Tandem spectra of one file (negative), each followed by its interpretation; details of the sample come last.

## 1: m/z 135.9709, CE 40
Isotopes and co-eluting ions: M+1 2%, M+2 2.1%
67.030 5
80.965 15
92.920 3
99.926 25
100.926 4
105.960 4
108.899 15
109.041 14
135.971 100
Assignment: Ion C2H2NO4S-, likely [M-H]- of C2H3NO4S; structure open. RT = 13.8 min

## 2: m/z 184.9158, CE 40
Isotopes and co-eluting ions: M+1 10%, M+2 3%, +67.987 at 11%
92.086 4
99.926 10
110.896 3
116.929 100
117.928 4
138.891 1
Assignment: Reads as inorganic or metal-containing ion. RT = 13.8 min

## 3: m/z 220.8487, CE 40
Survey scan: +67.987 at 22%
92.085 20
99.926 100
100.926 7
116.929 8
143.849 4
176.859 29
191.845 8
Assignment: Reads as inorganic or metal-containing ion. RT = 13.8 min

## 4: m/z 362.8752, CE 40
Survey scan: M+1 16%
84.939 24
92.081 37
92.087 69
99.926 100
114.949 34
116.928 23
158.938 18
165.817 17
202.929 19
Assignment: Reads as inorganic or metal-containing ion. RT = 13.8 min

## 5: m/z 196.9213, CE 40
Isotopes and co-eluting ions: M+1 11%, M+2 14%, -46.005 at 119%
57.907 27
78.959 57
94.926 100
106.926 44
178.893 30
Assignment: Reads as inorganic or metal-containing ion. RT = 13.8 min

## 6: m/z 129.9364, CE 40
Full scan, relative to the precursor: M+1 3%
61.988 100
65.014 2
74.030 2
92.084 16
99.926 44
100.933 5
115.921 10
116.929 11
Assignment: Reads as inorganic or metal-containing ion. RT = 13.8 min

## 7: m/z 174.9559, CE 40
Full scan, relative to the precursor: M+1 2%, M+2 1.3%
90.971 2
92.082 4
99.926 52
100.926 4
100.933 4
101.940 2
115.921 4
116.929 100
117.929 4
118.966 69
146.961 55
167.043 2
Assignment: Reads as inorganic or metal-containing ion. RT = 13.8 min

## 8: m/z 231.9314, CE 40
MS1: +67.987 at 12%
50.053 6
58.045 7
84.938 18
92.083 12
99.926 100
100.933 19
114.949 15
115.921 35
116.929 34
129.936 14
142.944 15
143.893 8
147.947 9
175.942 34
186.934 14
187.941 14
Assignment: Reads as inorganic or metal-containing ion. RT = 13.8 min

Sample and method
Species: Canis lupus familiaris
Instrument: Thermo Q Exactive Orbitrap
Material: serum
This injection: chromatography: Reversed phase; ACE Excel 2 C18-PFP (100 x 2.1mm, 2um)
Data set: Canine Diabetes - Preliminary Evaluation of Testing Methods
